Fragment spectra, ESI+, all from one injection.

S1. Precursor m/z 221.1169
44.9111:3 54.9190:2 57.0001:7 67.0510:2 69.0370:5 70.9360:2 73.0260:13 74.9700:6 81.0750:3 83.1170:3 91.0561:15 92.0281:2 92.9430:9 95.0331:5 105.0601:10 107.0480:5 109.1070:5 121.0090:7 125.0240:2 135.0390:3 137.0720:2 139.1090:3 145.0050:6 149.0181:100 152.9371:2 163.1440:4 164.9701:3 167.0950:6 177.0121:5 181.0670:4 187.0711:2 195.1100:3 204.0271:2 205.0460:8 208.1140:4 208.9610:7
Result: Ion formula probably C13H17O3+. This scan alone may not settle the call. Much of the strong signal is not assigned to this ion. Retention 12.9 min.

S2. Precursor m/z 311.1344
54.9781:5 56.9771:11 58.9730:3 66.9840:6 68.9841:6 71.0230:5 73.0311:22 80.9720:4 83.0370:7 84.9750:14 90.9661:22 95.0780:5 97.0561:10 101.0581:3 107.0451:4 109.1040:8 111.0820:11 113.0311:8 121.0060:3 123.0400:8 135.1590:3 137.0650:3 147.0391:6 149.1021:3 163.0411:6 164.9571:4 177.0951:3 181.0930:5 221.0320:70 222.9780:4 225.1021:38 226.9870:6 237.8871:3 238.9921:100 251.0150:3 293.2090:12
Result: Likely siloxane background ion. This scan alone may not settle the call. Estimated probability 0.93. Retention 12.9 min.

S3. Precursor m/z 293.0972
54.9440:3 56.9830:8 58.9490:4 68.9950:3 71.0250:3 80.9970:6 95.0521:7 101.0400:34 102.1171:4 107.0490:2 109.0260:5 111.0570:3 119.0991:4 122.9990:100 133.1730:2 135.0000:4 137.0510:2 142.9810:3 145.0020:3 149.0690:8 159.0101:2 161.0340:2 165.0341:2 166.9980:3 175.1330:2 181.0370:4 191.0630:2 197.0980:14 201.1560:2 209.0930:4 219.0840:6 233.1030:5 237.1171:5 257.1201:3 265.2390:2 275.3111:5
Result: Composition C19H14FO2+; not identified further. This scan alone may not settle the call. Retention 12.9 min.

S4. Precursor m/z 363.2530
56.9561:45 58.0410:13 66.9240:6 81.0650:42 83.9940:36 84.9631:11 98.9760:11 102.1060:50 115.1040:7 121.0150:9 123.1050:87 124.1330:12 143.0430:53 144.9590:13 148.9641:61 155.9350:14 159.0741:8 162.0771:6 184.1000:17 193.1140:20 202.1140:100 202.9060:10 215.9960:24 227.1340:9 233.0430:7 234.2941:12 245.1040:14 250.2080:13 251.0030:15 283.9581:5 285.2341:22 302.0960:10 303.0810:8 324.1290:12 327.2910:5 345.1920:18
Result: Ion formula probably C22H35O4+. Much of the strong signal is not assigned to this ion. Retention 12.9 min.

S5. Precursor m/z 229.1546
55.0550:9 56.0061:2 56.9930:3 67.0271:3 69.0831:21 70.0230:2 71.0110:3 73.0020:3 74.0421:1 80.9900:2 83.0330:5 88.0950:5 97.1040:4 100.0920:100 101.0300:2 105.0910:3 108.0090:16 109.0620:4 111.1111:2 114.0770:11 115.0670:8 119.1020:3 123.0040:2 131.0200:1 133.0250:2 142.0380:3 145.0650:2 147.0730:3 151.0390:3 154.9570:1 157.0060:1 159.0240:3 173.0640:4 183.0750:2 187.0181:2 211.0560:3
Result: Ion formula probably C11H21N2O3+. This scan alone may not settle the call. Much of the strong signal is not assigned to this ion. Retention 12.9 min.

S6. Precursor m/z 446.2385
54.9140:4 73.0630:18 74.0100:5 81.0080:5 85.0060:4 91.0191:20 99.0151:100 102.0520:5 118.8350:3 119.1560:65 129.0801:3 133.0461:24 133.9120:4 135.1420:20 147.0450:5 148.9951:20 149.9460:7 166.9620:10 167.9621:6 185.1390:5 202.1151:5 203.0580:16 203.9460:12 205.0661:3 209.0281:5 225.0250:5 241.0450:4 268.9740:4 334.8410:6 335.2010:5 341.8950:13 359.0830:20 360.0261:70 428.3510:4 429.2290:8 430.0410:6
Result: Ion formula probably C21H36NO9+. This scan alone may not settle the call. Much of the strong signal is not assigned to this ion. Retention 12.9 min.

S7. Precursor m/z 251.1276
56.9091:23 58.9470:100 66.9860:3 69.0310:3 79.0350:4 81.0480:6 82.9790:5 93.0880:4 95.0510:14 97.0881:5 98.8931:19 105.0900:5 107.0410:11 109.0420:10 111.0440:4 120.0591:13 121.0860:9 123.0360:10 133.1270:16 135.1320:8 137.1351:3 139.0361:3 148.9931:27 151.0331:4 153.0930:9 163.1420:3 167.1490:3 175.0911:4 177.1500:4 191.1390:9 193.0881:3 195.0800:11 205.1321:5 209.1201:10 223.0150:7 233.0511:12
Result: Ion formula probably C14H19O4+. Much of the strong signal is not assigned to this ion. Retention 12.9 min.

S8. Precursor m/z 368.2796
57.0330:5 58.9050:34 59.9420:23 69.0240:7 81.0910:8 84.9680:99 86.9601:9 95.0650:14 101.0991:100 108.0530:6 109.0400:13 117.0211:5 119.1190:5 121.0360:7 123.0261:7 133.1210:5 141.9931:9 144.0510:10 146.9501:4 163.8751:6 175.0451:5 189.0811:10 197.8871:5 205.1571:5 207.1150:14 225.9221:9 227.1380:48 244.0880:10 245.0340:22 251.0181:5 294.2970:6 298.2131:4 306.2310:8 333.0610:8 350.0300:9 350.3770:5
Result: Ion formula probably C21H38NO4+. Much of the strong signal is not assigned to this ion. Retention 12.9 min.

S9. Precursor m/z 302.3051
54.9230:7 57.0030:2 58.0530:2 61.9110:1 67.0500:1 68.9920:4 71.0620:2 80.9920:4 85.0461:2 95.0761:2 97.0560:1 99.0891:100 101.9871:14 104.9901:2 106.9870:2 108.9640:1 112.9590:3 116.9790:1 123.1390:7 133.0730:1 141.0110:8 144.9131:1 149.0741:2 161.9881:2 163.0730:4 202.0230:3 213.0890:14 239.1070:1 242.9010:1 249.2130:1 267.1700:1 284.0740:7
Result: Ion formula probably C18H40NO2+. Much of the strong signal is not assigned to this ion. Retention 12.9 min.

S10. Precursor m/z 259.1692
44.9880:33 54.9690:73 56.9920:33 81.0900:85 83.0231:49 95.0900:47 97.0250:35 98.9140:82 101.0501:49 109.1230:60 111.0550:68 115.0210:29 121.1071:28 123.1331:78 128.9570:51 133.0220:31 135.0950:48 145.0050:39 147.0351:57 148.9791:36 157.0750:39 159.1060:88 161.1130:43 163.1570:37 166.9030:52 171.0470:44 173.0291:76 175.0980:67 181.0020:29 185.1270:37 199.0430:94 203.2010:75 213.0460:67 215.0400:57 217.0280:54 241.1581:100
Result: Ion formula probably C17H23O2+. Much of the strong signal is not assigned to this ion. Retention 12.9 min.

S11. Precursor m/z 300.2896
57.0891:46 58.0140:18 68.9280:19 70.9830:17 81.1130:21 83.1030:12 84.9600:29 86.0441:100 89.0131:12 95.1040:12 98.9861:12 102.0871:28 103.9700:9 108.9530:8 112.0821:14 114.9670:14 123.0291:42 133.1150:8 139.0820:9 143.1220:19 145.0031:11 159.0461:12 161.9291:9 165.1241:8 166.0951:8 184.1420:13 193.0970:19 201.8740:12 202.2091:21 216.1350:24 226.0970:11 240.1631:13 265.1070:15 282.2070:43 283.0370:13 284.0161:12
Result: Ion formula probably C18H38NO2+. Much of the strong signal is not assigned to this ion. Retention 12.9 min.

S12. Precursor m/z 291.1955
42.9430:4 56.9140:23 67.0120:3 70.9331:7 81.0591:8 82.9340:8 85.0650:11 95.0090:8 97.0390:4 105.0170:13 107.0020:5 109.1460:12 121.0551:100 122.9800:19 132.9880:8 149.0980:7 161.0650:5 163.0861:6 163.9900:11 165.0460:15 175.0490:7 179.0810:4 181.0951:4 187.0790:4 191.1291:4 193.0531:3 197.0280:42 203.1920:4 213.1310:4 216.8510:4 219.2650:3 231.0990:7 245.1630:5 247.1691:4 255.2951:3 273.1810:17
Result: Ion formula probably C18H27O3+. Much of the strong signal is not assigned to this ion. Retention 12.9 min.

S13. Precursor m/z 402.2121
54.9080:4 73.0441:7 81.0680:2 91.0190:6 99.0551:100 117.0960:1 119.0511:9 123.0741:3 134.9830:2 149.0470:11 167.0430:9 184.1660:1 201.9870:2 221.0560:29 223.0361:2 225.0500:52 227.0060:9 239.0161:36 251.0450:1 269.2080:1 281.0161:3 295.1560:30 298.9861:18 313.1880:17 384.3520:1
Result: Ion formula probably C19H32NO8+. This scan alone may not settle the call. Much of the strong signal is not assigned to this ion. Retention 13.0 min.

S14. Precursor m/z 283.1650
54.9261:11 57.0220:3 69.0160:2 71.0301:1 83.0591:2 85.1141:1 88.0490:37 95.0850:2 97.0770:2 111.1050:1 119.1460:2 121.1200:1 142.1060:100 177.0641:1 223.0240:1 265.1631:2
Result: Ion formula probably C14H23N2O4+. This scan alone may not settle the call. Much of the strong signal is not assigned to this ion. Retention 13.0 min.

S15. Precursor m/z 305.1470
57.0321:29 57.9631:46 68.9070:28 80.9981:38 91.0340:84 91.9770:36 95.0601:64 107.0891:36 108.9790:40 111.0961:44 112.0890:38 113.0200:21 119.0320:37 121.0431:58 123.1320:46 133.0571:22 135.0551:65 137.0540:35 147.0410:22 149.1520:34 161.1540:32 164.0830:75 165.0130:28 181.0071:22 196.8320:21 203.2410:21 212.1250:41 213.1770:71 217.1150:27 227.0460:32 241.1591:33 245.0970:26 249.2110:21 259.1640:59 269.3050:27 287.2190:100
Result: Ion formula probably C14H22N2NaO4+. This ion alone may not settle the call. Retention 13.0 min.

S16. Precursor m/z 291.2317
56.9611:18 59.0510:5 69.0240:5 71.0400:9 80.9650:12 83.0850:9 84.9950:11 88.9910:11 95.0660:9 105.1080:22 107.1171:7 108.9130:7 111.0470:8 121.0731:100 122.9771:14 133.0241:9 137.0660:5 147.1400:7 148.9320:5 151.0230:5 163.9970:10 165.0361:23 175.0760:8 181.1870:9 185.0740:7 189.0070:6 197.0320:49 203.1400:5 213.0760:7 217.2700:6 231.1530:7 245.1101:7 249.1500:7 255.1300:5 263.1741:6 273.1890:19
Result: Ion formula probably C19H31O2+. Much of the strong signal is not assigned to this ion. Retention 13.0 min.

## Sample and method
Organism: Homo sapiens
Mass spectrometer: Orbitrap Eclipse
Study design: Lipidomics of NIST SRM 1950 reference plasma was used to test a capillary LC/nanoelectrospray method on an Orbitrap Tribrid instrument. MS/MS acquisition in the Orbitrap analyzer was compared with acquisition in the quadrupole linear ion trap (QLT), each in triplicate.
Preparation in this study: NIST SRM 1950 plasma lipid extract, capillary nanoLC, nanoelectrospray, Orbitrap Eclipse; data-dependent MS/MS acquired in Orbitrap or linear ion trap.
Material: plasma (NIST SRM 1950 reference material)
Method: MS/MS in quadrupole linear ion trap
Data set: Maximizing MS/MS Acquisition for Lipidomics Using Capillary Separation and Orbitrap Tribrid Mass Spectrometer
Keywords: lipidomics, nanoLC, tribrid instrument
